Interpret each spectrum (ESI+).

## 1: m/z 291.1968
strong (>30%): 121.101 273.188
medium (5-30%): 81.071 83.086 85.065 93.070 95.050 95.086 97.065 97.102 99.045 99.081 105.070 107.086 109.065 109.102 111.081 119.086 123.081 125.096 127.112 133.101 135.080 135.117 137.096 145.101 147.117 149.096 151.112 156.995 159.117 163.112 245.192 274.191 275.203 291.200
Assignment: Ion formula probably C18H27O3+. This scan alone may not settle the call. Retention 265 s.
Peak assignments: 81.071: C6H9+; 83.086: C6H11+; 85.065: C5H9O+; 93.070: C7H9+; 95.050: C6H7O+; 95.086: C7H11+; 97.065: C6H9O+; 97.102: C7H13+; 99.045: C5H7O2+; 99.081: C6H11O+; 105.070: C8H9+; 107.086: C8H11+; 109.065: C7H9O+; 109.102: C8H13+; 111.081: C7H11O+; 119.086: C9H11+; 121.101: C9H13+; 127.112: C8H15O+; 133.101: C10H13+; 135.080: C9H11O+; 135.117: C10H15+; 137.096: C9H13O+; 145.101: C11H13+; 147.117: C11H15+; 149.096: C10H13O+; 151.112: C10H15O+; 159.117: C12H15+; 163.112: C11H15O+

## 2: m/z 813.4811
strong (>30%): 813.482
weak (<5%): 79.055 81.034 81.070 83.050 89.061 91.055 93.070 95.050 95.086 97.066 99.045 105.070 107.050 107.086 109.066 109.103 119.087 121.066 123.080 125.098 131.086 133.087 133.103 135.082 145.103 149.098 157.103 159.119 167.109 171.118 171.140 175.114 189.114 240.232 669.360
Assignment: Fragments with one fitting formula: 131.086 C10H11+, 107.086 C8H11+, 105.070 C8H9+, 95.086 C7H11+, 95.050 C6H7O+, 93.070 C7H9+, 91.055 C7H7+, 83.050 C5H7O+, 81.070 C6H9+, 81.034 C5H5O+, 79.055 C6H7+. Often a marker: 91.055 (benzyl or tropylium); isomers are possible. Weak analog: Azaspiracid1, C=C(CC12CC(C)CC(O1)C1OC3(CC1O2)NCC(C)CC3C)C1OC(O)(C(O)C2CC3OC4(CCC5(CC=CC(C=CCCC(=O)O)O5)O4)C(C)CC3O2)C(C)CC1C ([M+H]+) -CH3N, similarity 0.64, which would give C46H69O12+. Retention 266 s.

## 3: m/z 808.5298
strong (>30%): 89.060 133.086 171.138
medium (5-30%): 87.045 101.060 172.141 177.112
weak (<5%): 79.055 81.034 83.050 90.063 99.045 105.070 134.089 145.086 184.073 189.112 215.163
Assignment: Fragments with one fitting formula: 133.086 C6H13O3+, 101.060 C5H9O2+, 89.060 C4H9O2+, 87.045 C4H7O2+. Often a marker: 133.086 (polyethylene glycol unit), 89.060 (polyethylene glycol unit); isomers are possible. Retention 266 s.

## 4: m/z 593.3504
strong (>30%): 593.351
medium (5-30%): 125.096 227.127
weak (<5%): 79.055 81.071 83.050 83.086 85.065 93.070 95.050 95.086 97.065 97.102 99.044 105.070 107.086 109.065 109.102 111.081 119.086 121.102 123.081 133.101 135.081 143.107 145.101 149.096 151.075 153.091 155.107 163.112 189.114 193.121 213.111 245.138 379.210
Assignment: Ion formula probably C27H54NaO12+. Another ion of the same compound would help confirm this. Retention 267 s.
Peak assignments: 79.055: C6H7+; 81.071: C6H9+; 83.050: C5H7O+; 83.086: C6H11+; 85.065: C5H9O+; 93.070: C7H9+; 95.050: C6H7O+; 95.086: C7H11+; 97.065: C6H9O+; 97.102: C7H13+; 99.044: C5H7O2+; 105.070: C8H9+; 107.086: C8H11+; 109.065: C7H9O+; 109.102: C8H13+; 111.081: C7H11O+; 119.086: C9H11+; 121.102: C9H13+; 133.101: C10H13+; 135.081: C9H11O+; 143.107: C8H15O2+; 145.101: C11H13+; 149.096: C10H13O+; 151.075: C9H11O2+; 153.091: C9H13O2+; 155.107: C9H15O2+; 163.112: C11H15O+; 213.111: C11H17O4+; 227.127: C12H19O4+; 245.138: C12H21O5+; 593.351: C27H54NaO12+ precursor

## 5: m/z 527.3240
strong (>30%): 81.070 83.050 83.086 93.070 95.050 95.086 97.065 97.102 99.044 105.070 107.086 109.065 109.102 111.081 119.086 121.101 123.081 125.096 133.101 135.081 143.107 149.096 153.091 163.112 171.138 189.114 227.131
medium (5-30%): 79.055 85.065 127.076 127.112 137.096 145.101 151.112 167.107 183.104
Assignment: Fragments with one fitting formula: 149.096 C10H13O+, 145.101 C11H13+, 143.107 C8H15O2+, 137.096 C9H13O+, 135.081 C9H11O+, 133.101 C10H13+, 127.112 C8H15O+, 127.076 C7H11O2+, 121.101 C9H13+, 119.086 C9H11+, 111.081 C7H11O+, 109.102 C8H13+, 109.065 C7H9O+, 107.086 C8H11+, 105.070 C8H9+, 99.044 C5H7O2+, 97.102 C7H13+, 97.065 C6H9O+, 95.086 C7H11+, 95.050 C6H7O+, 93.070 C7H9+, 85.065 C5H9O+, 83.086 C6H11+, 83.050 C5H7O+, 81.070 C6H9+, 79.055 C6H7+. Retention 268 s.

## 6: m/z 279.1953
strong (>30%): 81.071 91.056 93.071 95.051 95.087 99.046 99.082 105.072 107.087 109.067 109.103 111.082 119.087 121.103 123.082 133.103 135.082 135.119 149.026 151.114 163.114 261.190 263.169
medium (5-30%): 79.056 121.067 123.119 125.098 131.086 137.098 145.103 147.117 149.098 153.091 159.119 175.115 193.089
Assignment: Fragments with one fitting formula: 147.117 C11H15+, 131.086 C10H11+. Retention 268 s.

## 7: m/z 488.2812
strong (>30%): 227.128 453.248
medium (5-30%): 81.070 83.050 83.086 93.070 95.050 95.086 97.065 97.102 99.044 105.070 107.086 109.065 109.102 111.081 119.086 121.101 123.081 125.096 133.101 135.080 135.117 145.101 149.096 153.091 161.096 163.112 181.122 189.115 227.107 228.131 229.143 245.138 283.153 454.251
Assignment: Fragments with one fitting formula: 149.096 C10H13O+, 145.101 C11H13+, 135.117 C10H15+, 135.080 C9H11O+, 133.101 C10H13+, 121.101 C9H13+, 119.086 C9H11+, 111.081 C7H11O+, 109.102 C8H13+, 109.065 C7H9O+, 107.086 C8H11+, 105.070 C8H9+, 99.044 C5H7O2+, 97.102 C7H13+, 97.065 C6H9O+, 95.086 C7H11+, 95.050 C6H7O+, 93.070 C7H9+, 83.086 C6H11+, 83.050 C5H7O+, 81.070 C6H9+. Retention 269 s.

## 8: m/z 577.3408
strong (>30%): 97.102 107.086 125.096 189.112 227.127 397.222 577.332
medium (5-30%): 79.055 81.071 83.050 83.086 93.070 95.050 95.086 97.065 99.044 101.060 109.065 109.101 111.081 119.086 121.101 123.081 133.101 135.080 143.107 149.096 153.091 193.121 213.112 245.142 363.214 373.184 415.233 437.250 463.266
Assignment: Fragments with one fitting formula: 143.107 C8H15O2+, 135.080 C9H11O+, 133.101 C10H13+, 121.101 C9H13+, 119.086 C9H11+, 111.081 C7H11O+, 109.101 C8H13+, 109.065 C7H9O+, 107.086 C8H11+, 101.060 C5H9O2+, 99.044 C5H7O2+, 97.102 C7H13+, 97.065 C6H9O+, 95.086 C7H11+, 95.050 C6H7O+, 93.070 C7H9+, 83.086 C6H11+, 83.050 C5H7O+, 81.071 C6H9+, 79.055 C6H7+. Retention 270 s.

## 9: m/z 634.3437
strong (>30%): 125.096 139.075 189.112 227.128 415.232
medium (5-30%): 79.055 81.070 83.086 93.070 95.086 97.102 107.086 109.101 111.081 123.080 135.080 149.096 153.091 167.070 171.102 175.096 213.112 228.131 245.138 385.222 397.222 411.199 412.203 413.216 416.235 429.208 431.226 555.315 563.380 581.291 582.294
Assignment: Ion formula probably C30H52NO13+. Retention 271 s.
Peak assignments: 79.055: C6H7+; 81.070: C6H9+; 83.086: C6H11+; 93.070: C7H9+; 95.086: C7H11+; 97.102: C7H13+; 107.086: C8H11+; 109.101: C8H13+; 111.081: C7H11O+; 135.080: C9H11O+; 139.075: C8H11O2+; 149.096: C10H13O+; 153.091: C9H13O2+; 167.070: C9H11O3+; 171.102: C9H15O3+; 175.096: C8H15O4+; 189.112: C9H17O4+; 213.112: C11H17O4+; 227.128: C12H19O4+; 245.138: C12H21O5+; 385.222: C20H33O7+; 397.222: C21H33O7+; 413.216: C21H33O8+; 415.232: C21H35O8+; 555.315: C29H47O10+ (loss of CH5NO3)

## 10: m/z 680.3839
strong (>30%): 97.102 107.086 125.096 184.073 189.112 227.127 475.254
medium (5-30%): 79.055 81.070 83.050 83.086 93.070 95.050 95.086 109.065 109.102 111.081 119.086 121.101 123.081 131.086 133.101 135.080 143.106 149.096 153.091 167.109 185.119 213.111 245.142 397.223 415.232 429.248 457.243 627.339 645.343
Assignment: Fragments with one fitting formula: 149.096 C10H13O+, 135.080 C9H11O+, 133.101 C10H13+, 131.086 C10H11+, 121.101 C9H13+, 119.086 C9H11+, 111.081 C7H11O+, 109.102 C8H13+, 109.065 C7H9O+, 107.086 C8H11+, 97.102 C7H13+, 95.086 C7H11+, 95.050 C6H7O+, 93.070 C7H9+, 83.086 C6H11+, 83.050 C5H7O+, 81.070 C6H9+, 79.055 C6H7+. Ranked ion formulas (unconfirmed): C32H58NO14+ 0.33. Retention 272 s.

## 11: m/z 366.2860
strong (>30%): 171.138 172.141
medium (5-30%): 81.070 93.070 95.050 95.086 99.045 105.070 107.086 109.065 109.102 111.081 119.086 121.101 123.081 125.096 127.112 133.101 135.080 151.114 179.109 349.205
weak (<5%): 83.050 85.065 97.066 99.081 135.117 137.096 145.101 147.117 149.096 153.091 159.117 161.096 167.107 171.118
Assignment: Ion formula probably C18H40NO6+. This spectrum alone may not be enough to confirm it. Retention 272 s.
Structure candidates for C18H36O6 [M+NH4]+, most likely first: 0.10 1,5,9,13,17,21-hexaoxacyclotetracosane, C1COCCCOCCCOCCCOCCCOCCCOC1; 0.04 C=CCOCC(C)OCC(C)OCC(C)OCC(C)OCC(C)O; 0.03 CC1COC(C)COC(C)COC(C)COC(C)COC(C)CO1; 0.83 none of these
Peak assignments: 81.070: C6H9+; 83.050: C5H7O+; 85.065: C5H9O+; 93.070: C7H9+; 95.050: C6H7O+; 95.086: C7H11+; 97.066: C6H9O+; 99.045: C5H7O2+; 99.081: C6H11O+; 105.070: C8H9+; 107.086: C8H11+; 109.065: C7H9O+; 109.102: C8H13+; 111.081: C7H11O+; 119.086: C9H11+; 121.101: C9H13+; 127.112: C8H15O+; 133.101: C10H13+; 135.080: C9H11O+; 135.117: C10H15+; 137.096: C9H13O+; 145.101: C11H13+; 147.117: C11H15+; 149.096: C10H13O+; 153.091: C9H13O2+; 159.117: C12H15+; 161.096: C11H13O+; 167.107: C10H15O2+; 171.118: C13H15+; 171.138: C10H19O2+

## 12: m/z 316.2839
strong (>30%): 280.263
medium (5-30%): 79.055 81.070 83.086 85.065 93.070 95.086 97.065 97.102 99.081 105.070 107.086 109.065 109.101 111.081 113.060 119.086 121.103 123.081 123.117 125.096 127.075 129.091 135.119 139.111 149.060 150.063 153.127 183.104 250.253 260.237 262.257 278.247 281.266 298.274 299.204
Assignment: Ion C18H38NO3+, likely [M+H]+ of C18H37NO3; structure open. Retention 274 s.
Peak assignments: 79.055: C6H7+; 81.070: C6H9+; 83.086: C6H11+; 85.065: C5H9O+; 93.070: C7H9+; 95.086: C7H11+; 97.065: C6H9O+; 97.102: C7H13+; 99.081: C6H11O+; 105.070: C8H9+; 107.086: C8H11+; 109.065: C7H9O+; 109.101: C8H13+; 111.081: C7H11O+; 113.060: C6H9O2+; 119.086: C9H11+; 123.117: C9H15+; 127.075: C7H11O2+; 129.091: C7H13O2+; 139.111: C9H15O+; 153.127: C10H17O+; 250.253: C17H32N+ (loss of CH6O3); 280.263: C18H34NO+ (loss of 2 H2O); 298.274: C18H36NO2+ (loss of H2O)

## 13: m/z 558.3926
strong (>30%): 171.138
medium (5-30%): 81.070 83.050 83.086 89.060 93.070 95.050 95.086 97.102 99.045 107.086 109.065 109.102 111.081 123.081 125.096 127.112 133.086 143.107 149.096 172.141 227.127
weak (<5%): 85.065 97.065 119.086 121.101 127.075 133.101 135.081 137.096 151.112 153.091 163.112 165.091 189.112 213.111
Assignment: Ranked ion formulas (unconfirmed): C30H57NO6P+ 0.50. Top candidate: [M+H]+ of C30H56NO6P. If C30H57NO6P+: main product ions: 171.138 C10H19O2+, 149.096 C10H13O+, 143.107 C8H15O2+, 137.096 C9H13O+, 133.101 C10H13+, 127.112 C8H15O+, 127.075 C7H11O2+, 121.101 C9H13+, 111.081 C7H11O+, 109.102 C8H13+, 109.065 C7H9O+, 107.086 C8H11+, 99.045 C5H7O2+, 97.102 C7H13+, 97.065 C6H9O+, 95.086 C7H11+, 95.050 C6H7O+, 93.070 C7H9+, 83.086 C6H11+, 83.050 C5H7O+, 81.070 C6H9+. Retention 277 s.

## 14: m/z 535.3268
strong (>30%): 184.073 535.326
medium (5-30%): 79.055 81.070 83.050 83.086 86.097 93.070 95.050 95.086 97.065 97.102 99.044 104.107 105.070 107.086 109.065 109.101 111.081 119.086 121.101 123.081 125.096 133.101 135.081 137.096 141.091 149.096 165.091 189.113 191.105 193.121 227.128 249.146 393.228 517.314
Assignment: Fragments with one fitting formula: 149.096 C10H13O+, 141.091 C8H13O2+, 135.081 C9H11O+, 133.101 C10H13+, 121.101 C9H13+, 119.086 C9H11+, 111.081 C7H11O+, 109.101 C8H13+, 109.065 C7H9O+, 107.086 C8H11+, 105.070 C8H9+, 104.107 C5H14NO+, 99.044 C5H7O2+, 97.102 C7H13+, 97.065 C6H9O+, 95.086 C7H11+, 95.050 C6H7O+, 93.070 C7H9+, 86.097 C5H12N+, 83.086 C6H11+, 83.050 C5H7O+, 81.070 C6H9+, 79.055 C6H7+. Often a marker: 104.107 (choline); isomers are possible. Ranked ion formulas (unconfirmed): C31H43N4O4+ 0.08. Retention 277 s.

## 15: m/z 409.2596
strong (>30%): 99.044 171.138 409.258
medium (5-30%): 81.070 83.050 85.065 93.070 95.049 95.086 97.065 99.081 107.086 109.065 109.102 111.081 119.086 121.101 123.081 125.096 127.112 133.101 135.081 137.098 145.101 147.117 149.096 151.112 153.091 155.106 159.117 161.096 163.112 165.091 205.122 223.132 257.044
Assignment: Ion formula probably C23H37O6+. This spectrum alone may not be enough to confirm it. Retention 278 s.
Peak assignments: 81.070: C6H9+; 83.050: C5H7O+; 85.065: C5H9O+; 93.070: C7H9+; 95.049: C6H7O+; 95.086: C7H11+; 97.065: C6H9O+; 99.044: C5H7O2+; 99.081: C6H11O+; 107.086: C8H11+; 109.065: C7H9O+; 109.102: C8H13+; 111.081: C7H11O+; 119.086: C9H11+; 121.101: C9H13+; 127.112: C8H15O+; 133.101: C10H13+; 135.081: C9H11O+; 145.101: C11H13+; 147.117: C11H15+; 149.096: C10H13O+; 151.112: C10H15O+; 153.091: C9H13O2+; 155.106: C9H15O2+; 159.117: C12H15+; 161.096: C11H13O+; 163.112: C11H15O+; 165.091: C10H13O2+; 171.138: C10H19O2+; 205.122: C13H17O2+; 409.258: C23H37O6+ precursor

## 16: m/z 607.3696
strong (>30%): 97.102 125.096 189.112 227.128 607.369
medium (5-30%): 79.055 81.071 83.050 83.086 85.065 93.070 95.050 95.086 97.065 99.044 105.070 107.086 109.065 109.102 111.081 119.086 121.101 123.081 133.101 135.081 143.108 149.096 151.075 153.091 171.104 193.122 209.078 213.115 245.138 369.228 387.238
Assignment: Ranked ion formulas (unconfirmed): C30H55O12+ 0.71. Top candidate: [M+H]+ of C30H54O12. If C30H55O12+: fragment formulas: 387.238 C20H35O7+, 369.228 C20H33O6+, 245.138 C12H21O5+, 227.128 C12H19O4+, 193.122 C12H17O2+, 189.112 C9H17O4+, 153.091 C9H13O2+, 151.075 C9H11O2+, 149.096 C10H13O+, 135.081 C9H11O+, 133.101 C10H13+, 121.101 C9H13+, 119.086 C9H11+, 111.081 C7H11O+, 109.102 C8H13+, 109.065 C7H9O+, 107.086 C8H11+, 105.070 C8H9+, 99.044 C5H7O2+, 97.102 C7H13+, 97.065 C6H9O+, 95.086 C7H11+, 95.050 C6H7O+, 93.070 C7H9+, 85.065 C5H9O+, 83.086 C6H11+, 83.050 C5H7O+, 81.071 C6H9+, 79.055 C6H7+. Retention 278 s.

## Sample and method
Organism or sample type: Homo sapiens
Mass spectrometer: Q Exactive
Preparation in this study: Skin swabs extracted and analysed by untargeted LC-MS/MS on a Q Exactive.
Material: skin swab
Title: MS Person Group 2
Tags: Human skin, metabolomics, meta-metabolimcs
